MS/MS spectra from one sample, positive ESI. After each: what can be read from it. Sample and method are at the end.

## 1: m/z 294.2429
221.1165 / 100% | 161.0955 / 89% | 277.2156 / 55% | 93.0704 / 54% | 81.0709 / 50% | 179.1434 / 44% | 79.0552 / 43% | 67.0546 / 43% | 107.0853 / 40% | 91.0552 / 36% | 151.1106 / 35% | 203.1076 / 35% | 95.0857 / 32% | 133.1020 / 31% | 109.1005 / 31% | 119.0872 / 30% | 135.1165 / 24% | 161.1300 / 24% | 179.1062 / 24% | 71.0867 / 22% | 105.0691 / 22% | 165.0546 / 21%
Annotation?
Best ion formula, uncertain: C18H32NO2+. RT 6.6 min.
Fragment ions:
- 67.0546 = C5H7+
- 71.0867 = C5H11+
- 79.0552 = C6H7+
- 81.0709 = C6H9+
- 91.0552 = C7H7+
- 93.0704 = C7H9+
- 95.0857 = C7H11+
- 105.0691 = C8H9+
- 107.0853 = C8H11+
- 109.1005 = C8H13+
- 133.1020 = C10H13+
- 135.1165 = C10H15+
- 151.1106 = C10H15O+
- 161.0955 = C11H13O+
- 179.1062 = C11H15O2+
- 179.1434 = C12H19O+
- 277.2156 = C18H29O2+ (NH3 lost)

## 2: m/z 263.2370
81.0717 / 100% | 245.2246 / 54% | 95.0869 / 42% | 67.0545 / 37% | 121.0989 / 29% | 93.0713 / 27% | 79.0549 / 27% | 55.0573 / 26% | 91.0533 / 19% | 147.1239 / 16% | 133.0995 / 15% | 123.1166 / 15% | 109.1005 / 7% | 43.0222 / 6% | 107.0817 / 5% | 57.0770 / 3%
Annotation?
The ion is C18H31O+. Another ion of the same compound would help confirm this. RT 6.6 min.

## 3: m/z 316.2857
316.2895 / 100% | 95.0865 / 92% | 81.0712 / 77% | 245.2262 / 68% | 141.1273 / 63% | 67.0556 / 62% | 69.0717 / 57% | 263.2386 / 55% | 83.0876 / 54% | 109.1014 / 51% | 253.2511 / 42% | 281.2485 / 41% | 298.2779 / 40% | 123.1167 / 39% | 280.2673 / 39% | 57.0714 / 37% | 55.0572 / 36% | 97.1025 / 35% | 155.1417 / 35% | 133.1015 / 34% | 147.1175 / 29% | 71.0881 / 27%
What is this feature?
Neutral losses: H2O + NH3 to 281.2485. Small ions: 109.1014 C8H13+, 95.0865 C7H11+. No confident formula. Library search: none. RT 6.5 min.

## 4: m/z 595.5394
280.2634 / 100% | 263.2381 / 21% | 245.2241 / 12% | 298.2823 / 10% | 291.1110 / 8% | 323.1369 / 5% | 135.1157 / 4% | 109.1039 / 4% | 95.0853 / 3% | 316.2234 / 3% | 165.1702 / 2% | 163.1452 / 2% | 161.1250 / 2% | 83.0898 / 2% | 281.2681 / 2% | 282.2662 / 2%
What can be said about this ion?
Best ion formula, uncertain: C36H71N2O4+. RT 6.6 min.
Fragment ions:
- 135.1157 = C10H15+
- 245.2241 = C13H29N2O2+
- 263.2381 = C18H31O+
- 280.2634 = C18H34NO+

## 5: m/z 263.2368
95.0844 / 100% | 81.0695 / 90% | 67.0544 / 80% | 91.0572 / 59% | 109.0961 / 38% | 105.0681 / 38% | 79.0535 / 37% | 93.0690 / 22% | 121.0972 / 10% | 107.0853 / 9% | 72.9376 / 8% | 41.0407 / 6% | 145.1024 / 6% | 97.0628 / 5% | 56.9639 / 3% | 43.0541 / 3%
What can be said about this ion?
Likely formula C18H30O ([M+H]+, ion C18H31O+). This scan alone may not settle the call. RT 6.8 min.
Fragment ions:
- 67.0544 = C5H7+
- 79.0535 = C6H7+
- 81.0695 = C6H9+
- 93.0690 = C7H9+
- 95.0844 = C7H11+
- 107.0853 = C8H11+

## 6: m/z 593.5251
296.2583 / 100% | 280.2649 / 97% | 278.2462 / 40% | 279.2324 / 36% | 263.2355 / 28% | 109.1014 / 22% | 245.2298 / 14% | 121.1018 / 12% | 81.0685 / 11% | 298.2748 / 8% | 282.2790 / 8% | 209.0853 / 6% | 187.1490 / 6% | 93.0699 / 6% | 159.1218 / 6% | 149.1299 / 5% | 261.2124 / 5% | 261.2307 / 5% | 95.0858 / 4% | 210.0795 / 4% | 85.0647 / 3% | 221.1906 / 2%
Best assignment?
Tentative formulas, best first: C36H69N2O4+ (score 0.53, explains 79%). If C36H69N2O4+: fragments: 298.2748 C18H36NO2+, 296.2583 C18H34NO2+, 282.2790 C18H36NO+, 280.2649 C18H34NO+, 279.2324 C18H31O2+, 278.2462 C18H32NO+, 263.2355 C18H31O+, 187.1490 C14H19+, 121.1018 C9H13+, 109.1014 C8H13+, 95.0858 C7H11+, 93.0699 C7H9+. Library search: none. RT 6.7 min.

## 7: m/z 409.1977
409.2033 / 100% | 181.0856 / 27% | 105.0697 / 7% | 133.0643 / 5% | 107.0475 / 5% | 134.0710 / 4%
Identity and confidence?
Small ions: 105.0697 C8H9+. Tentative formulas, best first: C23H30NaO5+ (score 0.14, explains 100%). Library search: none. RT 6.5 min.

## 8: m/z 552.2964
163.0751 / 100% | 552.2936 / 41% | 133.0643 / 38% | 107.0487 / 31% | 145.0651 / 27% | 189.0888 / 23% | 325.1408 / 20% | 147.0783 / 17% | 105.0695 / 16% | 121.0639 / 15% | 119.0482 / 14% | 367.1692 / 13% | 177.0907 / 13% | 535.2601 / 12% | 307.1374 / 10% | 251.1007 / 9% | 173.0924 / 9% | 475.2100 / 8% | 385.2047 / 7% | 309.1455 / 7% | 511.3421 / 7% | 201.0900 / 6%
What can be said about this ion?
Best ion formula, uncertain: C32H42NO7+. RT 6.4 min.
Fragment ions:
- 105.0695 = C8H9+
- 107.0487 = C7H7O+
- 119.0482 = C8H7O+
- 121.0639 = C8H9O+
- 133.0643 = C9H9O+
- 145.0651 = C10H9O+
- 163.0751 = C10H11O2+
- 177.0907 = C11H13O2+
- 201.0900 = C13H13O2+
- 475.2100 = C29H31O6+ (C3H11NO lost)
- 552.2936 = C32H42NO7+ precursor

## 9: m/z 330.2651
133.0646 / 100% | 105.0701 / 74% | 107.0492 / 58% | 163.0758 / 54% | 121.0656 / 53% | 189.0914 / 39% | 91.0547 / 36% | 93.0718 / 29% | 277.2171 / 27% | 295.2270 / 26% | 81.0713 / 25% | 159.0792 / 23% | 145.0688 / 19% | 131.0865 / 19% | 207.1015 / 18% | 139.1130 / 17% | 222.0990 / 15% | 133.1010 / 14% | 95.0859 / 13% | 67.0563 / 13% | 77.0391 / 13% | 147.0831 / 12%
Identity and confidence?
Best ion formula, uncertain: C18H36NO4+. RT 6.4 min.
Fragment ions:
- 77.0391 = C6H5+
- 91.0547 = C7H7+
- 95.0859 = C7H11+
- 105.0701 = C8H9+
- 107.0492 = C7H7O+
- 121.0656 = C8H9O+
- 131.0865 = C10H11+
- 133.0646 = C9H9O+
- 133.1010 = C10H13+
- 139.1130 = C9H15O+
- 159.0792 = C11H11O+
- 163.0758 = C10H11O2+
- 277.2171 = C18H29O2+ (2 H2O + NH3 lost)
- 295.2270 = C18H31O3+ (H2O + NH3 lost)

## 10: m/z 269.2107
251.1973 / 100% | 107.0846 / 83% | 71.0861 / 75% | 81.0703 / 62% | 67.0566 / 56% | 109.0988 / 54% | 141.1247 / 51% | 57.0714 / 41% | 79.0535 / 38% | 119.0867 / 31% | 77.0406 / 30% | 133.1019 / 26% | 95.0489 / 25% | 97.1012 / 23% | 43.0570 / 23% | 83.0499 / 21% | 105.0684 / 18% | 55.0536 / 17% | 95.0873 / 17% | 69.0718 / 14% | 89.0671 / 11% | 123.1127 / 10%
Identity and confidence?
Likely formula C16H28O3 ([M+H]+, ion C16H29O3+). RT 6.4 min.

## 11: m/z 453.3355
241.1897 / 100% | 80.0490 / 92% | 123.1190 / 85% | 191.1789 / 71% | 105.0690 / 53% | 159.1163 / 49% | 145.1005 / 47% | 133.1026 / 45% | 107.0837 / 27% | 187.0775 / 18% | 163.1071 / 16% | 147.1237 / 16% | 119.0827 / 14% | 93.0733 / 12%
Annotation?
The ion is C30H45O3+. This scan alone may not settle the call. RT 6.7 min.

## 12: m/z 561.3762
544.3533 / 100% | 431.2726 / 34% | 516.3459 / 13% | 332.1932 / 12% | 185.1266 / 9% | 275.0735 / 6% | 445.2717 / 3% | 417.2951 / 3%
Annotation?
Best ion formula, uncertain: C29H49N6O5+. RT 6.4 min.
Fragment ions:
- 332.1932 = C13H26N5O5+
- 544.3533 = C29H46N5O5+ (NH3 lost)

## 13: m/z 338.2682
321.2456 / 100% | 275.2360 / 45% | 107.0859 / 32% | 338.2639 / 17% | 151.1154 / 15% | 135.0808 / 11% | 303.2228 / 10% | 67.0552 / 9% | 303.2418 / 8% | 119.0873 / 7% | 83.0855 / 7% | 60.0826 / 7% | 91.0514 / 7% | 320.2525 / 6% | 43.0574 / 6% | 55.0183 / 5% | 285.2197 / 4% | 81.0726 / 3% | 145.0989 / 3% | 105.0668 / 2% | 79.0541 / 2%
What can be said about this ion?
The ion is C20H36NO3+. RT 6.6 min.

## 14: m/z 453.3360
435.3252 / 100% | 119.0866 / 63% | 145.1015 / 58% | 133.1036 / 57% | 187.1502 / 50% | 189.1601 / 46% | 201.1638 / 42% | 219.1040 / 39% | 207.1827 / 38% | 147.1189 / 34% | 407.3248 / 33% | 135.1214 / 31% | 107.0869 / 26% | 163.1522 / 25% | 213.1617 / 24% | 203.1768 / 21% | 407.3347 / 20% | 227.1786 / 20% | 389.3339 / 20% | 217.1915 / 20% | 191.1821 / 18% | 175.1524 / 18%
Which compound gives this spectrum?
The ion is C30H45O3+. RT 6.7 min.

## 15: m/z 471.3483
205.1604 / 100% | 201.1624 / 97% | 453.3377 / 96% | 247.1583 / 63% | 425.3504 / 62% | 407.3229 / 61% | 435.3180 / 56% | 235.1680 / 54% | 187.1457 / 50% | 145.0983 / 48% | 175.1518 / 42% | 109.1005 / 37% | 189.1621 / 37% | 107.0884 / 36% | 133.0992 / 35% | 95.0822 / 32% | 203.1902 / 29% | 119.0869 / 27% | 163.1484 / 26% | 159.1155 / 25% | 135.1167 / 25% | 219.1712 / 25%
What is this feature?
The ion is C30H47O4+. Some main peaks are unassigned, so the spectrum may be mixed. RT 6.7 min.

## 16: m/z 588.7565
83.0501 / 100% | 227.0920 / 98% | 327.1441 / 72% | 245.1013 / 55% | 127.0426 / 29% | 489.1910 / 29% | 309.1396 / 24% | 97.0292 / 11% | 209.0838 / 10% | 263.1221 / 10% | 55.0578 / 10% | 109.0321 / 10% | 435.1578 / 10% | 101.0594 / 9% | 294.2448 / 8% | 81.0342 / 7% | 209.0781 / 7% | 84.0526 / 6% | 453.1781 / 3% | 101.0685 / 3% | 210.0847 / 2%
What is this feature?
Small ions: 97.0292 C5H5O2+, 83.0501 C5H7O+, 81.0342 C5H5O+. No confident formula. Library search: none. RT 6.5 min.

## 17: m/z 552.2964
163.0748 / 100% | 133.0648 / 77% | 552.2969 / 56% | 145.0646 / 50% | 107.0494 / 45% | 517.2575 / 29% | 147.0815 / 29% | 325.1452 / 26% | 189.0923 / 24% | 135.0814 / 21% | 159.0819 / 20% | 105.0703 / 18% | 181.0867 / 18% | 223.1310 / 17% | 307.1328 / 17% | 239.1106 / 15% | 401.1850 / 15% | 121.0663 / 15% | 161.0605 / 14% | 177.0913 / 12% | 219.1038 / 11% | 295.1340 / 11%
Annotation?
Best ion formula, uncertain: C32H42NO7+. RT 6.5 min.
Fragment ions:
- 105.0703 = C8H9+
- 107.0494 = C7H7O+
- 133.0648 = C9H9O+
- 135.0814 = C9H11O+
- 145.0646 = C10H9O+
- 147.0815 = C10H11O+
- 161.0605 = C10H9O2+
- 163.0748 = C10H11O2+
- 177.0913 = C11H13O2+
- 181.0867 = C10H13O3+
- 189.0923 = C12H13O2+
- 219.1038 = C16H13N+•
- 295.1340 = C19H19O3+
- 307.1328 = C20H19O3+
- 325.1452 = C20H21O4+
- 401.1850 = C22H27NO6+•
- 517.2575 = C32H37O6+ (H2O + NH3 lost)
- 552.2969 = C32H42NO7+ precursor

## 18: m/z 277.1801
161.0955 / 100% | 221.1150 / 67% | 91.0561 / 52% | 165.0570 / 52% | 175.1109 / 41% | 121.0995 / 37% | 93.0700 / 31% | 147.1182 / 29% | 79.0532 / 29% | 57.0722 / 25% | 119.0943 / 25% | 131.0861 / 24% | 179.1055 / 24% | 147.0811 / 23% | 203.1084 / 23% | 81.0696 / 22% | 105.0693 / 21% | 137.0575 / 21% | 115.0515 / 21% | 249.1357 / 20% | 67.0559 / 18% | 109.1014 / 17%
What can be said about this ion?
The ion is C17H25O3+. RT 6.6 min.

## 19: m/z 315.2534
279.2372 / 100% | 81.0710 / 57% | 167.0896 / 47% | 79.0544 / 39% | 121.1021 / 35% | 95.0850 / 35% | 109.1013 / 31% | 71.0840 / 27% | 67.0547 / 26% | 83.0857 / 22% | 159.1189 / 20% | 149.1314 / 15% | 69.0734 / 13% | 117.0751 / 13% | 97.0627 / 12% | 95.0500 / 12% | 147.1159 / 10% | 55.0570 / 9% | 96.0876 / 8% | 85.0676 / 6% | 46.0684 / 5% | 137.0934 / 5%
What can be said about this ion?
The ion is C18H35O4+. RT 6.5 min.
Fragment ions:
- 67.0547 = C5H7+
- 79.0544 = C6H7+
- 81.0710 = C6H9+
- 83.0857 = C6H11+
- 95.0500 = C6H7O+
- 95.0850 = C7H11+
- 109.1013 = C8H13+
- 121.1021 = C9H13+
- 147.1159 = C11H15+
- 149.1314 = C11H17+

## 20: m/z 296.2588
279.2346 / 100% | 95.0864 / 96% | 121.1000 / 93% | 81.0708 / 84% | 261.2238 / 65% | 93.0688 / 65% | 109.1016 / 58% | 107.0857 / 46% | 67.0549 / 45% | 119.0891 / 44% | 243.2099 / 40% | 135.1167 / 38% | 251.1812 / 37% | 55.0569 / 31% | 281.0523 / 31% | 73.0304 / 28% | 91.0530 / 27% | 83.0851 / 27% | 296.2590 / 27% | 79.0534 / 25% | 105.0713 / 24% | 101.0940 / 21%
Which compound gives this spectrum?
The ion is C18H34NO2+. RT 6.6 min.

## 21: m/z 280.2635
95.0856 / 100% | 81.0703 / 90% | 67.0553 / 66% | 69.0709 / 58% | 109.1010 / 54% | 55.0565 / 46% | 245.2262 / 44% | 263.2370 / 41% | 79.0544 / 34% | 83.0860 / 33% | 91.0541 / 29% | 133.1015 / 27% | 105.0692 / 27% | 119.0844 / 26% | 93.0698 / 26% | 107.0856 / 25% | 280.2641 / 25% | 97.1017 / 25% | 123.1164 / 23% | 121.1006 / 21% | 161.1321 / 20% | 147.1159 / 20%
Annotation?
The ion is C18H34NO+. RT 6.8 min.
Fragment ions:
- 67.0553 = C5H7+
- 69.0709 = C5H9+
- 79.0544 = C6H7+
- 81.0703 = C6H9+
- 83.0860 = C6H11+
- 91.0541 = C7H7+
- 93.0698 = C7H9+
- 95.0856 = C7H11+
- 97.1017 = C7H13+
- 105.0692 = C8H9+
- 107.0856 = C8H11+
- 109.1010 = C8H13+
- 119.0844 = C9H11+
- 121.1006 = C9H13+
- 123.1164 = C9H15+
- 133.1015 = C10H13+
- 147.1159 = C11H15+
- 245.2262 = C18H29+ (H2O + NH3 lost)
- 263.2370 = C18H31O+ (NH3 lost)
- 280.2641 = C18H34NO+ precursor

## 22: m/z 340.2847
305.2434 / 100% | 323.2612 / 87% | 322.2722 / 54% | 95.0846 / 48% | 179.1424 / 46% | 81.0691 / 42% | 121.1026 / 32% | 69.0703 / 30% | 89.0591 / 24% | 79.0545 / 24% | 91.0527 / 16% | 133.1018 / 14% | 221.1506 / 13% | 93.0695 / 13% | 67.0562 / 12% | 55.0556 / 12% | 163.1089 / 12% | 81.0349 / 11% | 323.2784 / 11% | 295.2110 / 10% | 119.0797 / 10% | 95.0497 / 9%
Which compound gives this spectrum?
The ion is C20H38NO3+. This scan alone may not settle the call. RT 6.4 min.

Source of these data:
Source given for the study: unidentified soil organisms
MS platform: TripleTOF 5600
Study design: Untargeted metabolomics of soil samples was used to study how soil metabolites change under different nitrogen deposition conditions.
This injection: material: soil; method: positive mode, TripleTOF 5600
Study: Nitrogen deposition soil samples
Keywords: untargeted soil metabolomics
